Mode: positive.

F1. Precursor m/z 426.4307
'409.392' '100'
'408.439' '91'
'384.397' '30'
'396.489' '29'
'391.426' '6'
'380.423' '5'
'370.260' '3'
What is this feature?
Composition C27H56NO2+; not identified further. A better scan would help confirm this. Eluted at 3019 s.

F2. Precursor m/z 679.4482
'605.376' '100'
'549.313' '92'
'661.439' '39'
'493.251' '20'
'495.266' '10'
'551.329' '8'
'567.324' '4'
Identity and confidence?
Losses from the precursor: H2O to 661.439. Ranked ion formulas (unconfirmed): C42H64O5P+ (score 0.61, explains 97%); C32H63N4O11+ (score 0.25, explains 100%). Top candidate: [M+H]+ of C42H63O5P. If C42H64O5P+: main product ions: 661.439 C42H62O4P+, 605.376 C38H54O4P+, 551.329 C34H48O4P+, 549.313 C34H46O4P+, 495.266 C30H40O4P+, 493.251 C30H38O4P+. Eluted at 3030 s.

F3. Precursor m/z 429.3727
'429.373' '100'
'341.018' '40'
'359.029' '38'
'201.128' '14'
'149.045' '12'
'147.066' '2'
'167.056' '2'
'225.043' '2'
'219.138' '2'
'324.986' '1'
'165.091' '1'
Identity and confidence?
Reads as siloxane background ion. (p = 0.95). Eluted at 3017 s.

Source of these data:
Species: Homo sapiens
Mass spectrometer: LTQ Orbitrap Velos
Study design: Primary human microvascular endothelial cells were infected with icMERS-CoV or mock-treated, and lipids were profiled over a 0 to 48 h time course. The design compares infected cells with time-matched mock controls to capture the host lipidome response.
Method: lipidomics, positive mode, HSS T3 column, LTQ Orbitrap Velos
Time: 24 h
Material: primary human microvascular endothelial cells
Treatment: mock infection
Extract: MPLEx chloroform phase (lipids)
Title: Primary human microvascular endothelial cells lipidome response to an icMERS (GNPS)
Tags: omics, lipidomics, MERS-CoV
Accession: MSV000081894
